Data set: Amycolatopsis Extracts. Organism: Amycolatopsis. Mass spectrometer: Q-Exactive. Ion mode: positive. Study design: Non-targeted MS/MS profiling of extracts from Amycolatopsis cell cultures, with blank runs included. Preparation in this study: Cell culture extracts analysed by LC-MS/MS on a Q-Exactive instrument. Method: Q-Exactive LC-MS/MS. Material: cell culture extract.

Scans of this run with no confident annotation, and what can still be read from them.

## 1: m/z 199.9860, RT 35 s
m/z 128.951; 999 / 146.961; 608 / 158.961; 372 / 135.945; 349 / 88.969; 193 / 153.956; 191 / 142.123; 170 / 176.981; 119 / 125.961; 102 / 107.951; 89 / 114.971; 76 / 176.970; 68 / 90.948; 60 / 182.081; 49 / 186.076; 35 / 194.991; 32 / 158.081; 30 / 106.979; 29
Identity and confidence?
Reads as inorganic or metal-containing ion.

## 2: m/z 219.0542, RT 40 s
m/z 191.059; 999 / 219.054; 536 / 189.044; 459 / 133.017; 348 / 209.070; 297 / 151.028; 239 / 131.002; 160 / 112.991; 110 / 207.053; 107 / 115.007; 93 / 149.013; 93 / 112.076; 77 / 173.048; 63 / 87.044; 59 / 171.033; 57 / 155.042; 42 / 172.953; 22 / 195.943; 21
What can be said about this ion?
Reads as calcium adduct ion (CaC7H15O5+).

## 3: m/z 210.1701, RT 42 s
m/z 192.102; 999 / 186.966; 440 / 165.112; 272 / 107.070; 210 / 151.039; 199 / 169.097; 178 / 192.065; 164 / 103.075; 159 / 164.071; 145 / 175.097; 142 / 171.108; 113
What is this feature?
Neutral losses: C2H7N to 165.112. Fragments with one fitting formula: 107.070 C4H11O3+.

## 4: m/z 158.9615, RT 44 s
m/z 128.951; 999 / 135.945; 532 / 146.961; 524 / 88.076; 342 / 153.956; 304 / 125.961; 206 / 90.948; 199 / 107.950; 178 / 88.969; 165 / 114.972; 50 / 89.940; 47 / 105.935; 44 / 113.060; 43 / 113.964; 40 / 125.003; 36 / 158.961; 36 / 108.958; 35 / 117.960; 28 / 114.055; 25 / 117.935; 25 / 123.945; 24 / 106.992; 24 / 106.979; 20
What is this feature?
Reads as inorganic or metal-containing ion.

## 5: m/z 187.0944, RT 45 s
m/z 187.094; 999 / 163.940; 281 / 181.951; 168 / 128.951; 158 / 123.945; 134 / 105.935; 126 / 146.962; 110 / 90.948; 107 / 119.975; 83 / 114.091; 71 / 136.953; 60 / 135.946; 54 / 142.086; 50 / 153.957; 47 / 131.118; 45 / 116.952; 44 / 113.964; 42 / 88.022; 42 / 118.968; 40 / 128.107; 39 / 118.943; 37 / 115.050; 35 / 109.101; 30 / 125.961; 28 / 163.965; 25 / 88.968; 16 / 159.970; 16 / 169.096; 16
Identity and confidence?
Best ion formula, uncertain: C7H16NaO4+. This ion alone may not settle the call. Some main peaks are unassigned, so the spectrum may be mixed.

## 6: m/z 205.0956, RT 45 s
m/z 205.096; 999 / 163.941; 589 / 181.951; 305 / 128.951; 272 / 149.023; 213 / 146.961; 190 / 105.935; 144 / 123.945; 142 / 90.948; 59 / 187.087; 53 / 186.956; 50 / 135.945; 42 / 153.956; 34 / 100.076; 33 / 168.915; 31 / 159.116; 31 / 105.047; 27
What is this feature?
Best ion formula, uncertain: C9H14N2NaO2+. This ion alone may not settle the call. Some main peaks are unassigned, so the spectrum may be mixed.

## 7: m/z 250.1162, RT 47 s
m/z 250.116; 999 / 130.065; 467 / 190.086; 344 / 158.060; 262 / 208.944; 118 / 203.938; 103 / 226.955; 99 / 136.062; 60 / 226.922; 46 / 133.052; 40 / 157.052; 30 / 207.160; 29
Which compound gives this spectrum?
Ion C10H17N3NaO3+, likely [M+Na]+ of C10H17N3O3; structure open. Class: Carboxylic acids and derivatives. This ion alone may not settle the call.

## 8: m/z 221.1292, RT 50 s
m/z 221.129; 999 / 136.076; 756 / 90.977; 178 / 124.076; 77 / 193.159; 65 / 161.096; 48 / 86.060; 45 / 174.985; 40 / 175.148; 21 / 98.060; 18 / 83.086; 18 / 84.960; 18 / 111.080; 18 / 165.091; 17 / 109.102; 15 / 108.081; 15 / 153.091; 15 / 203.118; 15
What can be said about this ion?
Ion C12H17N2O2+, likely [M+H]+ of C12H16N2O2; structure open.

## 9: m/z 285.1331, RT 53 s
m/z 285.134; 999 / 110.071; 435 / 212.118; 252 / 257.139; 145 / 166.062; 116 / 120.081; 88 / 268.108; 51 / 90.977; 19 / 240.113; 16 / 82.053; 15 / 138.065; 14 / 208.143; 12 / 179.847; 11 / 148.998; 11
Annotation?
Neutral losses: NH3 to 268.108, CO to 257.139. [M+H]+ of C15H16N4O2; probably CYCLO(-HIS-PHE), O=C1NC(Cc2cnc[nH]2)C(=O)NC1Cc1ccccc1 or a near isomer.
Possible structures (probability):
  CYCLO(-HIS-PHE), O=C1NC(Cc2cnc[nH]2)C(=O)NC1Cc1ccccc1 as [M+H]+ 0.71
  Phe-his, NC(Cc1ccccc1)C(=O)NC(Cc1cnc[nH]1)C(=O)O as [M+H-H2O]+ 0.09
  not listed 0.20

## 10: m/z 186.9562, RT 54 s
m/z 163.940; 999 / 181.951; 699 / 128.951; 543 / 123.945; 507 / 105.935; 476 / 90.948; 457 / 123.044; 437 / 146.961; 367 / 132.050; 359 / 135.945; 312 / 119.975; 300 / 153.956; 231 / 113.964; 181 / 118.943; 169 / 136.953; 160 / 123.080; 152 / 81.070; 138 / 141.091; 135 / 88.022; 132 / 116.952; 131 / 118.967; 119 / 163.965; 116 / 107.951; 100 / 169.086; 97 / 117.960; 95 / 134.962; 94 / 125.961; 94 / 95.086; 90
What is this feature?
Reads as inorganic or metal-containing ion.

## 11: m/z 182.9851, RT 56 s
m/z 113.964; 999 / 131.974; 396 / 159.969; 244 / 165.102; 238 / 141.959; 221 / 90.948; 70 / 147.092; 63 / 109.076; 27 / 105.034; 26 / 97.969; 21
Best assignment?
Reads as inorganic or metal-containing ion.

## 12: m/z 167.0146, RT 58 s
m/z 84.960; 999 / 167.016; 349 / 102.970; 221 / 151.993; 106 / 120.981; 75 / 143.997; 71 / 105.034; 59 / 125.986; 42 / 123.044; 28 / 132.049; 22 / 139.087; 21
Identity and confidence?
Reads as inorganic or metal-containing ion.

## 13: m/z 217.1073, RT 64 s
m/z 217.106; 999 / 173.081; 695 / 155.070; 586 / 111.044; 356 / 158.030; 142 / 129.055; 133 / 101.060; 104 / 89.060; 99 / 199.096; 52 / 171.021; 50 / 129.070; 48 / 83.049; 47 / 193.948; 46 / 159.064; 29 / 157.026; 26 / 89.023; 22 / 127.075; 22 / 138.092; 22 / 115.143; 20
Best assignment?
Tentatively Lactone G (AA-DEG), O=C1CCCCC(=O)OCCOCCO1 or a related isomer (C10H16O5, [M+H]+).
Possible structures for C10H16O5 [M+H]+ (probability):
  Lactone G (AA-DEG), O=C1CCCCC(=O)OCCOCCO1 0.38
  not listed 0.62

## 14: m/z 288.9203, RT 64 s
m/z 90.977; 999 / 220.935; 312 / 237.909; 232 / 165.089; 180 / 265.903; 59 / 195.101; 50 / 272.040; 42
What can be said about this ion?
Reads as inorganic or metal-containing ion.

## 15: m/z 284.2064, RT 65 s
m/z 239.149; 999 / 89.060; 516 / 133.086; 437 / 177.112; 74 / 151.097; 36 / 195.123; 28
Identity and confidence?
Neutral losses: C2H7N to 239.149. [M+NH4]+ of C12H26O6; best candidate, uncertain: 3,6,9,12,15-Pentaoxaheptadecan-1-ol, CCOCCOCCOCCOCCOCCO.
Possible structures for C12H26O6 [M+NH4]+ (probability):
  3,6,9,12,15-Pentaoxaheptadecan-1-ol, CCOCCOCCOCCOCCOCCO 0.55
  not listed 0.45

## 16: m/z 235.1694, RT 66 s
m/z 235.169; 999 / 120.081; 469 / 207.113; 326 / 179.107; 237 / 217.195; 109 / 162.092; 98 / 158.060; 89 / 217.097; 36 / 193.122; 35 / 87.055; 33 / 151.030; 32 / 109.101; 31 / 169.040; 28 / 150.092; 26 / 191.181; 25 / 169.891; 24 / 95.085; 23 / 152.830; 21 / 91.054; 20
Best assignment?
Neutral losses: C4H8 to 179.107. Fragments with one fitting formula: 109.101 C8H13+.

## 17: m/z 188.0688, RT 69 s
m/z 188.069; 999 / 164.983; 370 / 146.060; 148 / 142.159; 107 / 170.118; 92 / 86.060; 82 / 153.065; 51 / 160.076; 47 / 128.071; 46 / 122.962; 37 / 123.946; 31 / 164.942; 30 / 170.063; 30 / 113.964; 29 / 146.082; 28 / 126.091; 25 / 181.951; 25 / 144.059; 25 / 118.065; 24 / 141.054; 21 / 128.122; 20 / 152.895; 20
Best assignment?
Fragments with one fitting formula: 118.065 C8H8N+, 86.060 C4H8NO+.

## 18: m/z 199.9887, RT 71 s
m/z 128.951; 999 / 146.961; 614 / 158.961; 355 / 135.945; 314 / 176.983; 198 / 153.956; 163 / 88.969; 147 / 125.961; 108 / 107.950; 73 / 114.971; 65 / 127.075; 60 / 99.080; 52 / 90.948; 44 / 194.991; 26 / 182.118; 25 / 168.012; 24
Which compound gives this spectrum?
Reads as inorganic or metal-containing ion.

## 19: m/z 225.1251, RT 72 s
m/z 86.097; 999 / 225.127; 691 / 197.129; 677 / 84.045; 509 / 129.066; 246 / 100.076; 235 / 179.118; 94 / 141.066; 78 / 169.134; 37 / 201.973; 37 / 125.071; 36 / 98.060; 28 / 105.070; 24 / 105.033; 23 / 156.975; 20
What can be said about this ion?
Fragments with one fitting formula: 129.066 C5H9N2O2+, 86.097 C5H12N+, 84.045 C4H6NO+. Possible markers: 86.097 (leucine or isoleucine immonium), 84.045 (glutamate or glutamine fragment).
